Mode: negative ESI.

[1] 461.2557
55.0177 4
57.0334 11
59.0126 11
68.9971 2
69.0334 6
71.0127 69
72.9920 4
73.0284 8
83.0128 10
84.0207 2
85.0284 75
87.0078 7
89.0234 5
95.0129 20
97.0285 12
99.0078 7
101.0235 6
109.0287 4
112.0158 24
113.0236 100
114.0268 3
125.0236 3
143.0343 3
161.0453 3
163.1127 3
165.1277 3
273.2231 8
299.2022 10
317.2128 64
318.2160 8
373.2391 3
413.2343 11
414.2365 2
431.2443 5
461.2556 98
Ranked ion formulas (unconfirmed): C27H33N4O3- (94% of fragment height). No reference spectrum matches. CE 27.5.

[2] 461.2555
59.0126 33
80.0257 8 C3H2N3-
85.0285 10
99.0442 73
100.0477 2
124.0158 100 C4H2N3O2-
125.0191 3
145.0291 5 C9H5O2-
285.1867 3
303.1977 3
335.2225 2
429.2289 58
430.2324 9
461.2539 21 C27H33N4O3- (precursor)
Tentative composition C27H33N4O3-. CE 27.5.

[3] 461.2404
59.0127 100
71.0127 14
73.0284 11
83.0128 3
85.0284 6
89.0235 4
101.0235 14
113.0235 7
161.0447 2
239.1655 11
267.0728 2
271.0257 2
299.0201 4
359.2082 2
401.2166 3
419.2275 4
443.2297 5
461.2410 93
Ranked ion formulas (unconfirmed): C23H33N4O6- (78% of fragment height). If right, neutral C23H34N4O6, [M-H]-. Under C23H33N4O6-: assigned ions: 443.2297 C23H31N4O5-, 239.1655 C14H23O3-. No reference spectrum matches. CE 27.5.

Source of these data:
Species named by the depositors: Solidago canadensis
MS platform: Q Exactive
Dataset: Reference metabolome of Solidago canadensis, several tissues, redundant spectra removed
